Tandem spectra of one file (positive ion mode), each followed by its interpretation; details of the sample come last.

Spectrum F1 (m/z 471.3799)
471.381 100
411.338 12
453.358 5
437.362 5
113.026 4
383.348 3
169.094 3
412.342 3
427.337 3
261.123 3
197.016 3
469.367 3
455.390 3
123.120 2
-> Best ion formula, uncertain: C29H52NaO3+. This ion alone may not settle the call. Retention time: 8.0 min.

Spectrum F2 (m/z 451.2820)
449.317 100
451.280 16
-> Best ion formula, uncertain: C27H40NaO4+. This ion alone may not settle the call. Much of the strong signal is not assigned to this ion. Retention time: 7.9 min.

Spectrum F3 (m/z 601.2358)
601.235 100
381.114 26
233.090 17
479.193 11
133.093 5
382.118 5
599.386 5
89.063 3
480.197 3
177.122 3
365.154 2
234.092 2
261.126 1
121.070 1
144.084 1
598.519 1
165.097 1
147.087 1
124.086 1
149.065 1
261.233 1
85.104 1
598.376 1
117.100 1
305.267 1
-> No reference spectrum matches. No confident formula. Retention time: 7.2 min.

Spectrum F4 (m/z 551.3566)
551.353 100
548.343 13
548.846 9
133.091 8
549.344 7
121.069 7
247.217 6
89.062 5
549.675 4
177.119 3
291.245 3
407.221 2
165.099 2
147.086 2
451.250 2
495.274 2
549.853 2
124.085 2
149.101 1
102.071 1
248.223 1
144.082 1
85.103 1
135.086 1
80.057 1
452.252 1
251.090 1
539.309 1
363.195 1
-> Best ion formula, uncertain: C29H52NaO8+. This ion alone may not settle the call. Retention time: 7.0 min.

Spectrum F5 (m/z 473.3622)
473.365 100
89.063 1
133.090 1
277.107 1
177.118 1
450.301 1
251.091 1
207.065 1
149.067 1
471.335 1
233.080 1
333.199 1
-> Best ion formula, uncertain: C30H49O4+. This scan alone may not settle the call. Retention time: 7.3 min.

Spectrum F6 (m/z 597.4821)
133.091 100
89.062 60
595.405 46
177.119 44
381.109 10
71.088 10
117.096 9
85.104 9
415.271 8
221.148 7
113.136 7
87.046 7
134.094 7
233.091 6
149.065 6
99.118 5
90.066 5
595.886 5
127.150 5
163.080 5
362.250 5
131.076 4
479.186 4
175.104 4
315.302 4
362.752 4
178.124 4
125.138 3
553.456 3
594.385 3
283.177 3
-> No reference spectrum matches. No confident formula. By mass alone: 99.118 C7H15+, 71.088 C5H11+. Retention time: 7.3 min.

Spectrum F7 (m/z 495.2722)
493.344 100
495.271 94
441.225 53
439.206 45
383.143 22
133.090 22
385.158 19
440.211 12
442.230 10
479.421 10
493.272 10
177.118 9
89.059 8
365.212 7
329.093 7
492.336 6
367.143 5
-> Best ion formula, uncertain: C30H40O4P+. This scan alone may not settle the call. Retention time: 8.1 min.

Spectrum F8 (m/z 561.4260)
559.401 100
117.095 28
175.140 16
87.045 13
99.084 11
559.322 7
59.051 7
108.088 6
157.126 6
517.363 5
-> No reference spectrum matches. No confident formula. By mass alone: 87.045 C4H7O2+, 59.051 C3H7O+. Retention time: 8.1 min.

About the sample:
Organism or sample type: Homo sapiens
Mass spectrometer: maXis
Preparation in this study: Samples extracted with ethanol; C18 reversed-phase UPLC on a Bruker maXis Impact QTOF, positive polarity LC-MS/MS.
This injection: method: C18 RP-UPLC maXis Impact positive mode; material: skin swab; clinical group: healthy late preterm infant
Tags: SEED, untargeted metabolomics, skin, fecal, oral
